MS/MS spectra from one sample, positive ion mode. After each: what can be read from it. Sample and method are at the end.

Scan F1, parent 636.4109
peak(105.0334, 128) [C7H5O+]
peak(106.0400, 16)
peak(119.0465, 16)
peak(121.0656, 19)
peak(147.0800, 22)
peak(149.0599, 1000) [C9H9O2+]
peak(150.0629, 121)
peak(165.0896, 20)
peak(177.1269, 12)
peak(193.0870, 18)
peak(233.1907, 38)
peak(234.1880, 29)
peak(277.2161, 56) [C18H29O2+]
peak(321.2379, 17)
peak(325.1659, 11)
peak(619.3812, 11)
peak(636.4115, 548) [C35H58NO9+ (precursor)]
Annotation?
Ion C35H58NO9+, likely [M+NH4]+ of C35H54O9; structure open. RT = 481 s.
Ranked candidates for C35H54O9 [M+NH4]+: CC(C)(C)CC(C)(C)c1ccc(OCCOCCOCCOCCOCCOCCOCCOC(=O)c2ccccc2)cc1 (in silico): 17%; CCCCCCCCc1ccc(OCCOCCOCCOCCOCCOCCOCCOC(=O)c2ccccc2)cc1: 4%; none of these: 79%

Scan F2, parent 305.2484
peak(91.0545, 156) [C7H7+]
peak(107.0840, 123)
peak(119.0844, 145) [C9H11+]
peak(121.1013, 136) [C9H13+]
peak(147.1161, 291) [C11H15+]
peak(161.0945, 328)
peak(163.1467, 134)
peak(177.1655, 154)
peak(185.1309, 177)
peak(203.1429, 115) [C14H19O+]
peak(207.1380, 252) [C13H19O2+]
peak(221.1534, 235) [C14H21O2+]
peak(235.1693, 158) [C15H23O2+]
peak(259.2040, 114) [C18H27O+]
peak(269.2226, 121)
peak(287.2364, 288) [C20H31O+]
peak(288.2374, 274)
peak(305.2482, 1000) [C20H33O2+ (precursor)]
What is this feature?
The ion is C20H33O2+. RT = 482 s

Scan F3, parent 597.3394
peak(149.0564, 83) [C7H10NaO2+]
peak(172.0476, 40)
peak(369.2995, 47)
peak(475.3208, 36)
peak(483.3832, 34)
peak(594.3898, 43)
peak(594.4680, 44)
peak(597.3395, 1000) [C33H50NaO8+ (precursor)]
What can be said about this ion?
Best ion formula, uncertain: C33H50NaO8+. RT = 486 s

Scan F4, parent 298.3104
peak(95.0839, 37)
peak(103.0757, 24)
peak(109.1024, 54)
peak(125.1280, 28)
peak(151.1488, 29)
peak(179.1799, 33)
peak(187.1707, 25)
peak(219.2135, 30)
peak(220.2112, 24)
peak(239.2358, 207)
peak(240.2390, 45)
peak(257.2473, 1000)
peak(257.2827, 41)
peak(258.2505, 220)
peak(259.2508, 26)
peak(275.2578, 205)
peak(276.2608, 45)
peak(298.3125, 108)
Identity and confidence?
Best ion formula, uncertain: C19H40NO+. Much of the strong signal is not assigned to this ion. RT = 519 s

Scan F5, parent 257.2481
peak(103.0760, 105) [C5H11O2+]
peak(117.0925, 48)
peak(125.0950, 34) [C8H13O+]
peak(131.1073, 37) [C7H15O2+]
peak(135.1173, 63) [C10H15+]
peak(139.1125, 45) [C9H15O+]
peak(145.1220, 56) [C8H17O2+]
peak(149.1313, 39)
peak(153.1272, 29)
peak(159.1376, 69) [C9H19O2+]
peak(163.1466, 63)
peak(167.1425, 39)
peak(173.1525, 73) [C10H21O2+]
peak(181.1596, 32)
peak(187.1688, 74) [C11H23O2+]
peak(219.2055, 38)
peak(237.2215, 34)
peak(257.2477, 1000) [C16H33O2+ (precursor)]
Which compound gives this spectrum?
Best ion formula, uncertain: C16H33O2+. RT = 520 s.
Ranked candidates for C16H32O2 [M+H]+: Methyl pentadecanoate, CCCCCCCCCCCCCCC(=O)OC: 18%; none of these: 82%

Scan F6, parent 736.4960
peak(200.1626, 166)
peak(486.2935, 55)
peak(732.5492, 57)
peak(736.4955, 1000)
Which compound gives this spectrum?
Best ion formula, uncertain: C41H71NO8P+. A better scan would help confirm this. RT = 546 s

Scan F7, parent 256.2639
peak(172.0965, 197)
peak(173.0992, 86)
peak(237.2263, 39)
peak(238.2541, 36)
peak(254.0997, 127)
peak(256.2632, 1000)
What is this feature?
Best ion formula, uncertain: C16H34NO+. RT = 547 s

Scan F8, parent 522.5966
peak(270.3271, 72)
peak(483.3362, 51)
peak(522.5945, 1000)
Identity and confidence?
The ion is C36H76N+. A better scan would help confirm this. RT = 566 s

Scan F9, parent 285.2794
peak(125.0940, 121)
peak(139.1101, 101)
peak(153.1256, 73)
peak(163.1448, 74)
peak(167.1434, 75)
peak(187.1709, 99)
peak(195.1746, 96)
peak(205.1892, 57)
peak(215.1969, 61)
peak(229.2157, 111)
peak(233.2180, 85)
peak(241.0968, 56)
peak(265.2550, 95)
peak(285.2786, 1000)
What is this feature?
The ion is C18H37O2+. A better scan would help confirm this. RT = 582 s

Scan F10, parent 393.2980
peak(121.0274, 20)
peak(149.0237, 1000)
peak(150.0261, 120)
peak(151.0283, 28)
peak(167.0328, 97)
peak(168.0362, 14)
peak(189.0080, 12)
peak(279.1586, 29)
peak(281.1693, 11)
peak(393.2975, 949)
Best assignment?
Ion C22H42NaO4+, likely [M+Na]+ of C22H42O4; structure open. RT = 597 s

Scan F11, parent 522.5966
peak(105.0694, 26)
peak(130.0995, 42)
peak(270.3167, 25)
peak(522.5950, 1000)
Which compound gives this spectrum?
Best ion formula, uncertain: C36H76N+. RT = 600 s

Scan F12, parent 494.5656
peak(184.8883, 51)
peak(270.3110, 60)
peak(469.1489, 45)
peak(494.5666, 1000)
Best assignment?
Best ion formula, uncertain: C34H72N+. RT = 623 s

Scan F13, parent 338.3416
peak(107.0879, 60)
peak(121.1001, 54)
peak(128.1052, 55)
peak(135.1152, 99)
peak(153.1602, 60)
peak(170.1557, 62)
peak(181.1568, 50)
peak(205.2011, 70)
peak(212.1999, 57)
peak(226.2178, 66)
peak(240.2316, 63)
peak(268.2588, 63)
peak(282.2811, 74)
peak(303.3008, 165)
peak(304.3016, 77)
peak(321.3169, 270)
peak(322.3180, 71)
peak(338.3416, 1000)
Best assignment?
Probably FA 22:1 amide, C22H43NO, as [M+H]+. RT = 624 s

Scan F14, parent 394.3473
peak(133.0913, 13)
peak(134.0971, 205) [C9H12N+]
peak(135.1006, 17)
peak(136.0996, 11)
peak(172.0960, 15)
peak(282.2167, 10)
peak(322.2520, 40) [C23H32N+]
peak(323.2577, 22)
peak(324.2622, 28)
peak(355.2537, 9)
peak(358.8430, 6)
peak(394.3474, 1000) [C28H44N+ (precursor)]
Identity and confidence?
[M+H]+ of C28H43N; best candidate, uncertain: DODPA, CC(C)(C)CC(C)(C)c1ccc(Nc2ccc(C(C)(C)CC(C)(C)C)cc2)cc1. A better scan would help confirm this. RT = 659 s.
Ranked candidates for C28H43N [M+H]+: DODPA, CC(C)(C)CC(C)(C)c1ccc(Nc2ccc(C(C)(C)CC(C)(C)C)cc2)cc1: 55%; CCC(C)CC(C)(C)c1ccc(Nc2ccc(C(C)(C)CC(C)(C)C)cc2)cc1: 13%; CC(C)CCC(C)(C)c1ccc(Nc2ccc(C(C)(C)CC(C)(C)C)cc2)cc1: 3%; none of these: 29%

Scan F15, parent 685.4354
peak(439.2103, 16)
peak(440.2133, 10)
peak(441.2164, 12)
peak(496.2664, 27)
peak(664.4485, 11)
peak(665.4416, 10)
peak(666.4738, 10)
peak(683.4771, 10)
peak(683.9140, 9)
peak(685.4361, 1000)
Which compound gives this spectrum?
Best ion formula, uncertain: C42H63NaO4P+. Another ion of the same compound would help confirm this. RT = 672 s

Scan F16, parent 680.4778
peak(172.0958, 44)
peak(383.1434, 86)
peak(439.2028, 305) [C26H32O4P+]
peak(440.2027, 186)
peak(441.2124, 67)
peak(495.2652, 626) [C30H40O4P+]
peak(495.4241, 64)
peak(496.2672, 251)
peak(497.2635, 56)
peak(551.3299, 239) [C34H48O4P+]
peak(552.3261, 111) [C33H47NO4P+]
peak(607.3851, 147)
peak(608.3992, 52)
peak(663.4525, 1000) [C42H64O4P+]
peak(664.4548, 453)
peak(665.4567, 156)
peak(666.4622, 41)
Best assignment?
Likely Tris(2,4-di-tert-butylphenyl)phosphate, CC(C)(C)c1ccc(OP(=O)(Oc2ccc(C(C)(C)C)cc2C(C)(C)C)Oc2ccc(C(C)(C)C)cc2C(C)(C)C)c(C(C)(C)C)c1 (C42H63O4P, [M+NH4]+). RT = 672 s.
Ranked candidates for C42H63O4P [M+NH4]+: Tris(2,4-di-tert-butylphenyl)phosphate, CC(C)(C)c1ccc(OP(=O)(Oc2ccc(C(C)(C)C)cc2C(C)(C)C)Oc2ccc(C(C)(C)C)cc2C(C)(C)C)c(C(C)(C)C)c1: 78%; none of these: 22%

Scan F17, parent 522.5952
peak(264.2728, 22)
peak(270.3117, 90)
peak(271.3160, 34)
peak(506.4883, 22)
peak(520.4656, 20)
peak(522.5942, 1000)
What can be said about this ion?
The ion is C36H76N+. A better scan would help confirm this. RT = 693 s

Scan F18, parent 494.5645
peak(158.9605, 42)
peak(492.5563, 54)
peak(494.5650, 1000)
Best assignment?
The ion is C34H72N+. A better scan would help confirm this. RT = 696 s

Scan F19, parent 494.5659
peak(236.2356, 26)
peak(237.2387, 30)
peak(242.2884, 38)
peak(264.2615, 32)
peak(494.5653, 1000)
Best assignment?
Best ion formula, uncertain: C34H72N+. RT = 698 s

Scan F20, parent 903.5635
peak(476.2544, 109) [C28H34N3O4+]
peak(503.2480, 98) [C25H35N4O7+]
peak(513.2264, 108)
peak(515.2460, 267)
peak(531.2420, 367) [C33H31N4O3+]
peak(532.2421, 142) [C30H34N3O6+]
peak(559.2313, 541)
peak(560.2368, 120)
peak(563.2671, 151) [C34H35N4O4+]
peak(575.2635, 117) [C35H35N4O4+]
peak(591.2603, 1000) [C35H35N4O5+]
peak(592.2610, 526)
peak(607.2645, 98) [C38H39O7+]
peak(623.2886, 130) [C36H39N4O6+]
peak(883.5546, 113)
peak(884.5378, 109)
peak(901.5651, 485)
peak(903.5632, 649) [C55H75N4O7+ (precursor)]
Identity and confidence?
Best ion formula, uncertain: C55H75N4O7+. RT = 700 s

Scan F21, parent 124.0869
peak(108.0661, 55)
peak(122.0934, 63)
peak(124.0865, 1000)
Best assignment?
The ion is C6H10N3+. A better scan would help confirm this. RT = 714 s

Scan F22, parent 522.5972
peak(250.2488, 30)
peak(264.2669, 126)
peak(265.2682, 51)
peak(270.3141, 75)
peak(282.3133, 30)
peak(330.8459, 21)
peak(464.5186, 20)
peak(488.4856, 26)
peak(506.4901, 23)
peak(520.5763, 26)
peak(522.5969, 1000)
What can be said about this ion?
The ion is C36H76N+. RT = 724 s

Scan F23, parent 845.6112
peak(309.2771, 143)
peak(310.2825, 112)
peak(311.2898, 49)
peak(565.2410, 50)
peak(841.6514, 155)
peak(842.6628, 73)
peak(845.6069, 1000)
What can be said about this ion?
Best ion formula, uncertain: C48H86NaO10+. Another ion of the same compound would help confirm this. RT = 734 s

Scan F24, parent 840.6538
peak(117.0951, 50)
peak(121.0620, 61)
peak(233.1887, 118) [C16H25O+]
peak(277.2158, 65) [C18H29O2+]
peak(309.2778, 1000) [C20H37O2+]
peak(310.2822, 302)
peak(311.2848, 81)
peak(503.2315, 49)
peak(507.4058, 72) [C31H55O5+]
peak(837.7130, 47)
peak(840.6533, 789) [C48H90NO10+ (precursor)]
What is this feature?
Ion C48H90NO10+, likely [M+NH4]+ of C48H86O10; structure open. RT = 734 s.
Ranked candidates for C48H86O10 [M+NH4]+: CCCCCCCCC=CCCCCCCCC(=O)OCCOCCOCCOCCOCCOCCOCCOCCOc1ccc(CCCCCCCC)cc1 (in silico): 22%; none of these: 78%

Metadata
Organism or sample type: Cyanobacteria
Instrument: maXis
Study design: A library of fractions from cyanobacterial collections was profiled by LC-MS/MS for natural product discovery on plates 32, 33 and 34. Runs are fractions of different collections plus solvent blanks; no experimental groups are compared.
Dataset: Cyanobacteria Plate 32 33 34
Tags: cyanobacterial extracts
